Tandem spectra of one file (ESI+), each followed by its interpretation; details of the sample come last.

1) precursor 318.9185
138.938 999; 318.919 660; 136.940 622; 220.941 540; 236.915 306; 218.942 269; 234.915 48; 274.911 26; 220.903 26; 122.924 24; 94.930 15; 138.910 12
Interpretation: Likely inorganic or metal-containing ion. Confidence 0.80. Eluted at 25 s.

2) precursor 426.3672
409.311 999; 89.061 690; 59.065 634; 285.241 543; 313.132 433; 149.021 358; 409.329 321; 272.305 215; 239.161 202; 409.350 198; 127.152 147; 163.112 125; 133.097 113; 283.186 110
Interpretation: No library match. No confident formula. By mass alone: 163.112 C11H15O+, 133.097 C5H13N2O2+, 89.061 C4H9O2+. Eluted at 57 s.

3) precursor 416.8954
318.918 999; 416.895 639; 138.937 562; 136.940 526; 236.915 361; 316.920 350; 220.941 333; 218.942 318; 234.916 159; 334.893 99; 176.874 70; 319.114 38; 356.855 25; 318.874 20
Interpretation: Likely inorganic or metal-containing ion. Confidence 0.80. Eluted at 26 s.

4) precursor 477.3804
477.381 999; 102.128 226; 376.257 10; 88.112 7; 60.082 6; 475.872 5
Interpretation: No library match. Candidate ion formulas, none certain: C27H49N4O3+ (score 0.27, explains 81%). By mass alone: 102.128 C6H16N+. Eluted at 45 s.

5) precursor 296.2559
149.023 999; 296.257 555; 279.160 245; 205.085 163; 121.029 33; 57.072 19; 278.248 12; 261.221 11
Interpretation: Best ion formula, uncertain: C16H35NNaO2+. This ion alone may not settle the call. Eluted at 64 s.

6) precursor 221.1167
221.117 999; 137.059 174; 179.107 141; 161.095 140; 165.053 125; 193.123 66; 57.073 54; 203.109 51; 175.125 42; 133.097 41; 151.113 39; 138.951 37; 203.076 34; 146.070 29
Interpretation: Best ion formula, uncertain: C13H17O3+. This ion alone may not settle the call. Eluted at 54 s.

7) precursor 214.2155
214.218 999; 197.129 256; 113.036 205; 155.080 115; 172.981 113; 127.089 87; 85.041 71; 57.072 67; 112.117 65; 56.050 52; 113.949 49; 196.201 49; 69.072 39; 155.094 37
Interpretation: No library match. No confident formula. By mass alone: 56.050 C3H6N+. Eluted at 56 s.

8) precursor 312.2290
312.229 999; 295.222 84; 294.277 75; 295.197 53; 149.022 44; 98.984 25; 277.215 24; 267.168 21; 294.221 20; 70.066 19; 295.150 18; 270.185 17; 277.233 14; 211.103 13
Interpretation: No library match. No confident formula. By mass alone: 70.066 C4H8N+. Eluted at 65 s.

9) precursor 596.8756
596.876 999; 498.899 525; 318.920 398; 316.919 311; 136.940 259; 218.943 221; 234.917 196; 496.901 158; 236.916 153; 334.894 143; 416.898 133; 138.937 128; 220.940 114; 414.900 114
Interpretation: Likely inorganic or metal-containing ion. Confidence 0.80. Eluted at 27 s.

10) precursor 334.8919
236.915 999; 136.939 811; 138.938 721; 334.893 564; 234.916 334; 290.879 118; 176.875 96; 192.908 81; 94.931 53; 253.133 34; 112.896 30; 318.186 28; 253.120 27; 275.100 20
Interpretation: Likely inorganic or metal-containing ion. Confidence 0.80. Eluted at 28 s.

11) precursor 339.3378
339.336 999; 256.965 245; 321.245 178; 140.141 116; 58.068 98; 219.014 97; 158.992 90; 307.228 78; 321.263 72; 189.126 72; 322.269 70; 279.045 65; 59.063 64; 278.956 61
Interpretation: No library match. No confident formula. Eluted at 60 s.

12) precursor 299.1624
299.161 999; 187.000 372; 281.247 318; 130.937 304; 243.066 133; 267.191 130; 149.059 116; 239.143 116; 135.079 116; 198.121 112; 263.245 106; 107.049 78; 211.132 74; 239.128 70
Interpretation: The ion is C17H24NaO3+. This ion alone may not settle the call. Eluted at 56 s.

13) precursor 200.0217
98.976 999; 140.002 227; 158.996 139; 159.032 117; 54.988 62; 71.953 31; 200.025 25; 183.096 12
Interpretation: Likely calcium adduct ion: CaC6H10NO4+. Confidence 0.80. Eluted at 6 s.

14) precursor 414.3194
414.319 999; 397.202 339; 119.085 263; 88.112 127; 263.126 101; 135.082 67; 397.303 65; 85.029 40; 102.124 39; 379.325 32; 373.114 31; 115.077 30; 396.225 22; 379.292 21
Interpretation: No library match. No confident formula. By mass alone: 119.085 C9H11+, 115.077 C6H11O2+, 88.112 C5H14N+, 85.029 C4H5O2+. Eluted at 55 s.

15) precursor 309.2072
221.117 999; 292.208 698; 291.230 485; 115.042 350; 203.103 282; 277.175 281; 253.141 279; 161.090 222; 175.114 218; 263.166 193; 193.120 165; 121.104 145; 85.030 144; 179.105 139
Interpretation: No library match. No confident formula. Mass differences fit C2H6O to 263.166. Eluted at 54 s.

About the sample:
Organism or sample type: Mus musculus
Treatment: control diet
Time: 24 weeks of age
Material: dorsal root ganglia
Strain: C57BL/6
Title: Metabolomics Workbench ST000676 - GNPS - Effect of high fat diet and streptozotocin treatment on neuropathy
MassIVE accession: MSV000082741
